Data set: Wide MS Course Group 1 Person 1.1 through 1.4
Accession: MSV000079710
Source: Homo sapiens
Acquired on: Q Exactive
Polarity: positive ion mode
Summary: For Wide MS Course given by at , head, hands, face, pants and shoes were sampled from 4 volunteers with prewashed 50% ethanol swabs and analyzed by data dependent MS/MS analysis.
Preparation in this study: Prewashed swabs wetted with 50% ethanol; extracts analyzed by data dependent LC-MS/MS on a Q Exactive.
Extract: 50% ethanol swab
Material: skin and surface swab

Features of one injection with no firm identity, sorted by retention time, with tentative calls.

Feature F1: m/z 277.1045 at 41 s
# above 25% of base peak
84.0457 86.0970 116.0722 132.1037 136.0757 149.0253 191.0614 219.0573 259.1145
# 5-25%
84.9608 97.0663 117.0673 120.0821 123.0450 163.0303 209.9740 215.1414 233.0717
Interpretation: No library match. Formula: undetermined. Small ions: 136.0757 C8H10NO+, 86.0970 C5H12N+.

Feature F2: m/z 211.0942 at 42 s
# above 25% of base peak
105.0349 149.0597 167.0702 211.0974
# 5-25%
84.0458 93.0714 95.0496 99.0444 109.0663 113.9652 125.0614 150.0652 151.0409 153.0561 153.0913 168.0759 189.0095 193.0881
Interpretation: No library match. Formula: undetermined. Small ions: 99.0444 C5H7O2+.

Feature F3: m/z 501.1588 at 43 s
# above 25% of base peak
501.1578 [C20H30NaO13+ precursor]
# 5-25%
206.0578 [C11H10O4+•] 317.0838 [C11H18NaO9+ loss of C9H12O4]
# below 5%
127.0381 137.0613 183.0498 [C5H11O7+] 193.0866 [C11H13O3+] 207.0658 [C11H11O4+] 227.9886 318.0916 343.8715
Interpretation: [M+Na]+ of C20H30O13; a weak lead is COc1cc(OC)c(OC2OC(COC3OCC(O)(CO)C3O)C(O)C(O)C2O)c(OC)c1 or something close to it. Likely class: Organooxygen compounds.

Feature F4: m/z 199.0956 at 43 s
# above 25% of base peak
95.0496 [C6H7O+ loss of C4H8O3] 99.0445 [C5H7O2+ loss of C5H8O2] 123.0443 [C7H7O2+ loss of C3H8O2] 139.0754 [C8H11O2+ loss of C2H4O2] 140.0468 [C7H8O3+•] 155.0702 [C8H11O3+ loss of C2H4O] 181.0858 [C10H13O3+ loss of H2O] 199.0946 [C10H15O4+ precursor]
# 5-25%
93.0704 [C7H9+ loss of C3H6O4] 97.0663 109.0652 [C7H9O+ loss of C3H6O3] 111.0807 [C7H11O+ loss of C3H4O3] 121.0649 [C8H9O+ loss of C2H6O3] 128.9524 135.0805 [C9H11O+ loss of CH2O2 + H2O] 153.0910 [C9H13O2+ loss of CH2O2] 154.0882 163.0775
Interpretation: Likely formula C10H14O4 ([M+H]+, ion C10H15O4+). A better scan would help confirm this.

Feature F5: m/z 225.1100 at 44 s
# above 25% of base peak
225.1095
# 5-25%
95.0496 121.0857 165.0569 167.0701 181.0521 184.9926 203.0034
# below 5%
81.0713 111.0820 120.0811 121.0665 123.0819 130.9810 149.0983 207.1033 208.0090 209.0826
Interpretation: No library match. Formula: undetermined. Small ions: 121.0857 C5H13O3+, 120.0811 C8H10N+.

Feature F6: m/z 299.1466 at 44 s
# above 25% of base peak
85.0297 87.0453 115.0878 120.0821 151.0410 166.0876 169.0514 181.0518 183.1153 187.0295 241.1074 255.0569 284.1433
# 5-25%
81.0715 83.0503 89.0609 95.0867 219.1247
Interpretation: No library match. Formula: undetermined.

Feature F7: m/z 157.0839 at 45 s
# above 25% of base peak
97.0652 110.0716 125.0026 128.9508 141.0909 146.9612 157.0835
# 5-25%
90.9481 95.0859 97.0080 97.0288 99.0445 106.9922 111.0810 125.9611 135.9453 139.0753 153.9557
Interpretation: Best ion formula, uncertain: C6H14NaO3+. The call may need more than this one scan. Some main peaks are unassigned, so the spectrum may be mixed.

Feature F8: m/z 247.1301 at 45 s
# above 25% of base peak
86.0969 [C5H12N+ loss of C5H7NO5] 88.0398 [C3H6NO2+ loss of C7H13NO3] 132.1036 201.1233 [C9H17N2O3+ loss of CH2O2] 215.0923
# 5-25%
118.0865 [C5H12NO2+ loss of C5H7NO3] 124.0872 141.1021 [C7H13N2O+ loss of C3H6O4] 166.0886 167.1090 183.1130 [C9H15N2O2+ loss of CH2O2 + H2O] 184.0995 185.1177 187.1079 [C8H15N2O3+ loss of C2H4O2] 202.1295 212.0915 [C10H14NO4+ loss of H2O + NH3] 229.1184 [C10H17N2O4+ loss of H2O] 247.1331
Interpretation: Likely formula C10H18N2O5 ([M+H]+, ion C10H19N2O5+). Likely class: Carboxylic acids and derivatives.
Possible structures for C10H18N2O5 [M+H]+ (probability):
- aspartylleucine, CC(C)CC(NC(=O)C(N)CC(=O)O)C(=O)O 0.30
- Asp-Ile, CCC(C)C(NC(=O)C(N)CC(=O)O)C(=O)O 0.23
- something else 0.47

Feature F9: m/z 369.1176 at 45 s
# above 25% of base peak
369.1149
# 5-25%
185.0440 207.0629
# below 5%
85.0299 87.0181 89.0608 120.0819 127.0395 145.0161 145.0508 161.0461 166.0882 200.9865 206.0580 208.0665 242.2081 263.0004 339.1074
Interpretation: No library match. Formula: undetermined. Neutral losses: CH2O to 339.1074. Small ions: 127.0395 C6H7O3+.

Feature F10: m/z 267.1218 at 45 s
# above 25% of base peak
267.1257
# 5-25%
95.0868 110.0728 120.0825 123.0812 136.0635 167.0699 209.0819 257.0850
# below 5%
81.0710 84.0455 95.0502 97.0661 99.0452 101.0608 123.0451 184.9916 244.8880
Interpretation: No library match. Formula: undetermined. Small ions: 123.0812 C8H11O+.

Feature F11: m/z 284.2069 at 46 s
# above 25% of base peak
89.0602 [C4H9O2+ loss of C8H21NO4] 133.0860 [C6H13O3+ loss of C6H17NO3] 239.1487 [C10H23O6+ loss of C2H7N]
# 5-25%
177.1120 183.1128 240.1521
# below 5%
90.0635 134.0889 151.0963 [C6H15O4+ loss of C6H15NO2] 195.1221 284.2067 [C12H30NO6+ precursor]
Interpretation: [M+NH4]+ of C12H26O6; best candidate, uncertain: 3,6,9,12,15-Pentaoxaheptadecan-1-ol, CCOCCOCCOCCOCCOCCO. Likely class: Organooxygen compounds.
Possible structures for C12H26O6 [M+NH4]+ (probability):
- 3,6,9,12,15-Pentaoxaheptadecan-1-ol, CCOCCOCCOCCOCCOCCO 0.55
- something else 0.45

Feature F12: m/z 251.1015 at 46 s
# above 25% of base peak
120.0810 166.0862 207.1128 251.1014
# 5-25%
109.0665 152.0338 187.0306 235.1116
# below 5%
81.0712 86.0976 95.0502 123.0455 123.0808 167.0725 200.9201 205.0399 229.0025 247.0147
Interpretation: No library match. Formula candidates: C12H15N2O4+ (score 0.27, explains 50%). Neutral losses: CO2 to 207.1128. Small ions: 120.0810 C8H10N+.

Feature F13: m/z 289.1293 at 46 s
# above 25% of base peak
139.0389 [C7H7O3+ loss of C7H10N4] 230.0810 [C13H12NO3+ loss of CH5N3] 289.1291 [C14H17N4O3+ precursor]
# 5-25%
86.0969 [C5H12N+] 111.0457 123.0443 [C7H7O2+ loss of C7H10N4O] 131.0816 [C5H11N2O2+ loss of C9H6N2O] 132.1037 135.0441 [C8H7O2+ loss of C6H10N4O] 151.0388 [C8H7O3+ loss of C6H10N4] 159.0788 176.1182 [C10H14N3+ loss of C4H3NO3] 212.0739 231.0848 271.1237
# below 5%
127.0407 165.0568 230.0606
Interpretation: Likely formula C14H16N4O3 ([M+H]+, ion C14H17N4O3+).

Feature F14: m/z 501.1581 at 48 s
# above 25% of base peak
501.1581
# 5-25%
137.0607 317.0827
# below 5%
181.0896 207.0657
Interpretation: Composition C20H30NaO13+; not identified further. A better scan would help confirm this.

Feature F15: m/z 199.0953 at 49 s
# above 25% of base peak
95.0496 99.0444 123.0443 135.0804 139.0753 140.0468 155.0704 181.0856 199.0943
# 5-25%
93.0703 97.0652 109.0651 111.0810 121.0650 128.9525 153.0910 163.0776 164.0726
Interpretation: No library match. Formula: undetermined. Neutral losses: H2O to 181.0856, CH2O2 to 153.0910, C2H4O2 to 139.0753, CH2O2 + H2O to 135.0804. Small ions: 155.0704 C8H11O3+, 135.0804 C9H11O+, 123.0443 C7H7O2+, 121.0650 C8H9O+, 111.0810 C7H11O+, 109.0651 C7H9O+, 99.0444 C5H7O2+, 97.0652 C6H9O+, 95.0496 C6H7O+, 93.0703 C7H9+.

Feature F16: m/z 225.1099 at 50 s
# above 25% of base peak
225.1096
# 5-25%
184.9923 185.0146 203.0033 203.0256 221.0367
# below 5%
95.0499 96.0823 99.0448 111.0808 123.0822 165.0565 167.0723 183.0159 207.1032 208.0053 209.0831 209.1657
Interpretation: Best ion formula, uncertain: C10H18NaO4+.

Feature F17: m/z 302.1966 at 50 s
# above 25% of base peak
102.0917 [C5H12NO+] 123.1170 [C9H15+ loss of C6H13NO5] 151.0390 [C8H7O3+ loss of C7H21NO2] 302.1961 [C15H28NO5+ precursor]
# 5-25%
84.0823 86.0978 103.0961 123.0442 [C7H7O2+ loss of C8H21NO3] 132.1019 [C6H14NO2+ loss of C9H14O3] 139.0389 [C7H7O3+ loss of C8H21NO2] 147.0441 [C9H7O2+ loss of C6H21NO3] 152.0448 163.0413 165.0570 181.0519 285.0800
# below 5%
81.0713 193.0527
Interpretation: [M+H]+ of C15H27NO5; best candidate, uncertain: CC1(C)CC(OC(=O)CCC(=O)O)CC(C)(C)N1CCO.
Possible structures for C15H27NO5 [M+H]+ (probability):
- CC1(C)CC(OC(=O)CCC(=O)O)CC(C)(C)N1CCO 0.70
- something else 0.30

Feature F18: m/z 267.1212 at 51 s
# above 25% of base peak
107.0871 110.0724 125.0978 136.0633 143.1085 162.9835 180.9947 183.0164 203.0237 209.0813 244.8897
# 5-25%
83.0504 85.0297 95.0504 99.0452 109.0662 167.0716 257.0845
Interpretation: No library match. Formula: undetermined.

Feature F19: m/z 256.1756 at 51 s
# above 25% of base peak
89.0602 [C4H9O2+ from *CCOCCO] 133.0860 [C6H13O3+ from *CCOCCOCCO] 239.1486 [C10H23O6+ loss of NH3]
# 5-25%
84.9609 90.0641 151.0986 177.1125 [C8H17O4+ from *CCOCCOCCOCCO] 215.0398 239.1271 240.1531
# below 5%
97.0659 99.0452 101.0608 109.0661 111.0817 121.0662 134.0910 215.0593
Interpretation: Likely pentaethylene glycol, OCCOCCOCCOCCOCCO (C10H22O6, [M+NH4]+). Likely class: Organooxygen compounds.
Possible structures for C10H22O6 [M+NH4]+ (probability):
- pentaethylene glycol, OCCOCCOCCOCCOCCO 0.88
- something else 0.12

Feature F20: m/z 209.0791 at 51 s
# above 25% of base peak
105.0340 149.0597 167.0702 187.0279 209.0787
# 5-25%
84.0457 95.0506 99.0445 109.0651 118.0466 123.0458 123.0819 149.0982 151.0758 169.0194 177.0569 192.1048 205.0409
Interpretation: Best ion formula, uncertain: C9H14NaO4+. This ion alone may not settle the call.

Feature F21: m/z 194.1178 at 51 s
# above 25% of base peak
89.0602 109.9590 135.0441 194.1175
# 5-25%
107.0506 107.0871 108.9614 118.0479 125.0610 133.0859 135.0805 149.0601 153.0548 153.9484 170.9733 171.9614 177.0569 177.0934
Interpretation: Composition C11H16NO2+; not identified further.

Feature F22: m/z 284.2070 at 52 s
# above 25% of base peak
89.0602 [C4H9O2+ loss of C8H21NO4] 133.0859 [C6H13O3+ loss of C6H17NO3] 239.1487 [C10H23O6+ loss of C2H7N]
# 5-25%
177.1121 240.1522
# below 5%
90.0645 134.0893 151.0984 195.1257 199.0645 217.0746 245.0738 284.2072 [C12H30NO6+ precursor]
Interpretation: [M+NH4]+ of C12H26O6; best candidate, uncertain: 3,6,9,12,15-Pentaoxaheptadecan-1-ol, CCOCCOCCOCCOCCOCCO. Likely class: Organooxygen compounds.
Possible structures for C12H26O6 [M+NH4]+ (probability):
- 3,6,9,12,15-Pentaoxaheptadecan-1-ol, CCOCCOCCOCCOCCOCCO 0.55
- something else 0.45

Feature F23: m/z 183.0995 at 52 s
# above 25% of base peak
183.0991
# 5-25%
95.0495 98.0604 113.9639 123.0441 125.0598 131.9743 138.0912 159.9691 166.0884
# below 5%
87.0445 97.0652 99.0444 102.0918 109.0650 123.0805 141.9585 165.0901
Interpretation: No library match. Formula: undetermined. Neutral losses: H2O to 165.0901. Small ions: 125.0598 C7H9O2+, 123.0441 C7H7O2+, 109.0650 C7H9O+, 102.0918 C5H12NO+, 87.0445 C4H7O2+.

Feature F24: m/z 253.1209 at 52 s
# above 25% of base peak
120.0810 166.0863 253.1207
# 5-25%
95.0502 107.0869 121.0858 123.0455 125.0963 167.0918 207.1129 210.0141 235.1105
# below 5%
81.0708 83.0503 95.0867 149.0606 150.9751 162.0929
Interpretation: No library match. Formula candidates: C9H21N2O4S+ (score 0.48, explains 47%). Small ions: 125.0963 C8H13O+, 120.0810 C8H10N+.

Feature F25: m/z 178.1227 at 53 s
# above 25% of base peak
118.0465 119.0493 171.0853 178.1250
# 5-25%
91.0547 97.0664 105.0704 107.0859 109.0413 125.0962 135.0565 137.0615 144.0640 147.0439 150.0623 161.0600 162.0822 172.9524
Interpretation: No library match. Formula: undetermined. Neutral losses: C3H9N to 119.0493. Small ions: 125.0962 C8H13O+, 107.0859 C8H11+, 105.0704 C8H9+, 91.0547 C7H7+.
